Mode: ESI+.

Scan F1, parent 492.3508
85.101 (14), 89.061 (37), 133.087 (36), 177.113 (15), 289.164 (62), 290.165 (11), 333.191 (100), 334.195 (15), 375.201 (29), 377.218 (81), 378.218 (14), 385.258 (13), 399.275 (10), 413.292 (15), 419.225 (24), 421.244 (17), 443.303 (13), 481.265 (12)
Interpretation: Fragments with one fitting formula: 85.101 C6H13+. No formula scored well. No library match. tR 9.0 min.

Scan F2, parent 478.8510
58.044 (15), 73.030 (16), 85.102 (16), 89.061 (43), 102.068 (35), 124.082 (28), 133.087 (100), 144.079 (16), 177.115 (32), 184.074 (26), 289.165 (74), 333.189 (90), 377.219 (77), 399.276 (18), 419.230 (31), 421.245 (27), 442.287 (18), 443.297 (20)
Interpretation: Fragments with one fitting formula: 85.102 C6H13+. No formula scored well. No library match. tR 9.0 min.

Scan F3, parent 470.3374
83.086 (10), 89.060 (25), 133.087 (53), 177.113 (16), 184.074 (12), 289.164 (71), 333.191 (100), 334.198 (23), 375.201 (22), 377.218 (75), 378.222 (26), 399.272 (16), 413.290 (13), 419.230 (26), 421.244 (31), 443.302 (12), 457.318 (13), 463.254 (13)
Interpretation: Fragments with one fitting formula: 89.060 C4H9O2+, 83.086 C6H11+. No formula scored well. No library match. tR 9.0 min.

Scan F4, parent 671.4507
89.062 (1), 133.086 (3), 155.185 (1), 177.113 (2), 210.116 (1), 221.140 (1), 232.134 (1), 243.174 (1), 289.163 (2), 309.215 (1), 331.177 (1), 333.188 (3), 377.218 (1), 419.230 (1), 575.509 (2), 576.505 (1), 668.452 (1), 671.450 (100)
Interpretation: Fragments with one fitting formula: 133.086 C6H13O3+. No formula scored well. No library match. tR 9.1 min.

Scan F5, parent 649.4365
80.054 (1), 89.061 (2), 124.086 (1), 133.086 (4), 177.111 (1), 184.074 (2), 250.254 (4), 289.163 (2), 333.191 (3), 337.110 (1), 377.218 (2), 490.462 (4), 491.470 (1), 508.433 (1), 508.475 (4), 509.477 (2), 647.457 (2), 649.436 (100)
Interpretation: Fragments with one fitting formula: 133.086 C6H13O3+. No formula scored well. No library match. tR 9.2 min.

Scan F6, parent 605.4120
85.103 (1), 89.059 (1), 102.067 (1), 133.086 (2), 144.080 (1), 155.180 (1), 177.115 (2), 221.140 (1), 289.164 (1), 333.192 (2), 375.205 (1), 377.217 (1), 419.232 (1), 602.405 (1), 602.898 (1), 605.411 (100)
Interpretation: Fragments with one fitting formula: 144.080 C10H10N+, 133.086 C6H13O3+, 89.059 C4H9O2+. No formula scored well. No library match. tR 9.2 min.

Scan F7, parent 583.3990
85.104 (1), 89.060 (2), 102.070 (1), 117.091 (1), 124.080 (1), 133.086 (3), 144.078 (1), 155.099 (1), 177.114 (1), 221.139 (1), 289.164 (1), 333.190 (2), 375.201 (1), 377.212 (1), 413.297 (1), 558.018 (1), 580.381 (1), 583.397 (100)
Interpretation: Fragments with one fitting formula: 133.086 C6H13O3+, 117.091 C6H13O2+. No formula scored well. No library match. tR 9.3 min.

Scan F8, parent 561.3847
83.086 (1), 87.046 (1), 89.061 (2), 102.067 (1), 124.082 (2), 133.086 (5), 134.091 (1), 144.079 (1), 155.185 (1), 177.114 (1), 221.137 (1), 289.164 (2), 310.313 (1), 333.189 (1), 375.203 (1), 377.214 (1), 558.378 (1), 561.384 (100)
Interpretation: Fragments with one fitting formula: 133.086 C6H13O3+, 83.086 C6H11+. No formula scored well. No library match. tR 9.3 min.

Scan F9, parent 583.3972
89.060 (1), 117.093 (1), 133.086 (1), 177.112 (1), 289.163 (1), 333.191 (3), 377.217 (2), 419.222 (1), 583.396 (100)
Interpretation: Fragments with one fitting formula: 133.086 C6H13O3+, 89.060 C4H9O2+. No formula scored well. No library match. tR 9.3 min.

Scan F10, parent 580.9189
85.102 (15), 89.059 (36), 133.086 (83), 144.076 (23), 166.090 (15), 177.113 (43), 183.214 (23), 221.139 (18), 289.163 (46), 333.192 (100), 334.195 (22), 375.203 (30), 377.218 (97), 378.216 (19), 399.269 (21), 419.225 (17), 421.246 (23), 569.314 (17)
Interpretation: Fragments with one fitting formula: 144.076 C5H10N3O2+, 133.086 C6H13O3+, 89.059 C4H9O2+. No formula scored well. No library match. tR 9.4 min.

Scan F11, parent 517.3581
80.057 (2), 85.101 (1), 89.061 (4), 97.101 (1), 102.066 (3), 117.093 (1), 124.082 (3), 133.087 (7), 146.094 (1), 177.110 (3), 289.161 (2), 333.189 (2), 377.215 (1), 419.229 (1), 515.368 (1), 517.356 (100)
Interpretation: Fragments with one fitting formula: 102.066 C3H8N3O+, 97.101 C7H13+, 85.101 C6H13+. No formula scored well. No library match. tR 9.4 min.

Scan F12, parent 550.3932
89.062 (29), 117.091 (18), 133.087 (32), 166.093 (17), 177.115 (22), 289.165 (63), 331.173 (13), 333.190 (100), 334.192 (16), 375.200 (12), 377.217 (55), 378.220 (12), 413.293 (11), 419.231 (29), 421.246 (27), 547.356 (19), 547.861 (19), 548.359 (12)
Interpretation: Fragments with one fitting formula: 117.091 C6H13O2+. No formula scored well. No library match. tR 9.4 min.

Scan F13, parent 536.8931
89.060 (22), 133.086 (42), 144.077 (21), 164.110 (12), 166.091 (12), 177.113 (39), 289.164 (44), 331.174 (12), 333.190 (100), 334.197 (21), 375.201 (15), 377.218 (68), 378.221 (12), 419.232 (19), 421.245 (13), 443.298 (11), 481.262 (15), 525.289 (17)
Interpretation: Fragments with one fitting formula: 144.077 C5H10N3O2+, 133.086 C6H13O3+, 89.060 C4H9O2+. No formula scored well. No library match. tR 9.4 min.

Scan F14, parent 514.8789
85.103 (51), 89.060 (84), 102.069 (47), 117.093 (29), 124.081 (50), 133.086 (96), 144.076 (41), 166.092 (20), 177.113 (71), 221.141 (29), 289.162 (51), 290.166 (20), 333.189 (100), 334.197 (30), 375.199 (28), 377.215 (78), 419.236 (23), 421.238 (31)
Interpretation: Fragments with one fitting formula: 144.076 C5H10N3O2+, 133.086 C6H13O3+, 89.060 C4H9O2+. No formula scored well. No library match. tR 9.4 min.

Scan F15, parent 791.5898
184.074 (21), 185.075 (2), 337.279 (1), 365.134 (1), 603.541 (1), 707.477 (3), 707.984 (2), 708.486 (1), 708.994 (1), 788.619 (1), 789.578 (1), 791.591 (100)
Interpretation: Ion formula probably C42H84N2O9P+. This scan alone may not settle the call. tR 9.6 min.

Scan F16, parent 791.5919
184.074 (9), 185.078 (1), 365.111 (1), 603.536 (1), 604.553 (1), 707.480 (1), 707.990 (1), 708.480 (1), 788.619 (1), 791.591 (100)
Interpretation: Ion formula probably C42H84N2O9P+. This scan alone may not settle the call. tR 9.7 min.

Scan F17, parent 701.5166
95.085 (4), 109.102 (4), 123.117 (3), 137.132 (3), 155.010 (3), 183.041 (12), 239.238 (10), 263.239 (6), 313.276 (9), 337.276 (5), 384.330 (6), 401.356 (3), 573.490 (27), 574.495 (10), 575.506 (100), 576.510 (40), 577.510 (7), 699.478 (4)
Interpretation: Ion formula C39H74O8P+; adduct and structure open. tR 9.7 min.

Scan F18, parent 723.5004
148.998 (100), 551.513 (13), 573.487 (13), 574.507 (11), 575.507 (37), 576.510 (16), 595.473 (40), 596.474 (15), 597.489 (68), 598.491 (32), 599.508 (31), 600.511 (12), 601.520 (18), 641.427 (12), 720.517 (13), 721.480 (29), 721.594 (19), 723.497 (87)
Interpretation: No formula scored well. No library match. tR 9.7 min.

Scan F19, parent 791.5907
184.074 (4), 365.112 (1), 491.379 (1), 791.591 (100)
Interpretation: Probably PC 34:2;O, C42H80NO9P, as [M+NH4]+. tR 9.8 min.

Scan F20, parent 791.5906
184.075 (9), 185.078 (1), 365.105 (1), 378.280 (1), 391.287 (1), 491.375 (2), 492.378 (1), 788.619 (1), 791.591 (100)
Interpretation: Probably PC 34:2;O, C42H80NO9P, as [M+NH4]+. This scan alone may not settle the call. tR 9.8 min.

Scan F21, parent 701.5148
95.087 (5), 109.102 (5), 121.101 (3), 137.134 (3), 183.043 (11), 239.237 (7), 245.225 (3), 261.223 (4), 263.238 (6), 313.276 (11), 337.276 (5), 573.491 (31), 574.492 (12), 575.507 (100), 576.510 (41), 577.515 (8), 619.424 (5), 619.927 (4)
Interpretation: Fragments with one fitting formula: 109.102 C8H13+. Tentative formulas, best first: C38H73N2O7S+ (score 0.10, explains 84%). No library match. tR 9.8 min.

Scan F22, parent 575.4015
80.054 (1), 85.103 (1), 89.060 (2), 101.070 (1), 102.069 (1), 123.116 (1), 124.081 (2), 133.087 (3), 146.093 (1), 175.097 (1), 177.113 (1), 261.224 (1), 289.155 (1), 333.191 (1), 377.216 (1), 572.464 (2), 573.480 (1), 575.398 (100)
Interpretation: Fragments with one fitting formula: 123.116 C9H15+, 101.070 C4H9N2O+, 89.060 C4H9O2+. No formula scored well. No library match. tR 9.8 min.

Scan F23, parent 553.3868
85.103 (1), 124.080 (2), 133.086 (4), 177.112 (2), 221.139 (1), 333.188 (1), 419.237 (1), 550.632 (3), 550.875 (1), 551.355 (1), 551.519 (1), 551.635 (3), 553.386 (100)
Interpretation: Ion formula probably C33H54NaO5+. This ion alone may not settle the call. tR 9.8 min.

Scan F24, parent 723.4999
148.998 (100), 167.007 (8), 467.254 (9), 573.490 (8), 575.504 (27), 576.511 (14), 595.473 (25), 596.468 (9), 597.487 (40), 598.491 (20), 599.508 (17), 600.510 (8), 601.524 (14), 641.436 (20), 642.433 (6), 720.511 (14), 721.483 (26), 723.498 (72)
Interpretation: Ion formula probably C41H72O8P+. This scan alone may not settle the call. tR 9.8 min.

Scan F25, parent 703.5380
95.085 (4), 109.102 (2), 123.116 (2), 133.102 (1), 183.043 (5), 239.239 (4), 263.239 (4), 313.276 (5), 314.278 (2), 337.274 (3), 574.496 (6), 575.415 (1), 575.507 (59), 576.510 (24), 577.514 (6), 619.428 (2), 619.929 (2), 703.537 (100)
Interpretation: Losses from the precursor: C5H7NO3 to 574.496. Fragments with one fitting formula: 95.085 C7H11+. No formula scored well. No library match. tR 9.9 min.

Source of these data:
Source given for the study: food metagenome
Acquired on: maXis
This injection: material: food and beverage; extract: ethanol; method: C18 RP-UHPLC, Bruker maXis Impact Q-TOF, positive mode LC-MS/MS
Dataset: Global Foodomics dataset 3500
Accession: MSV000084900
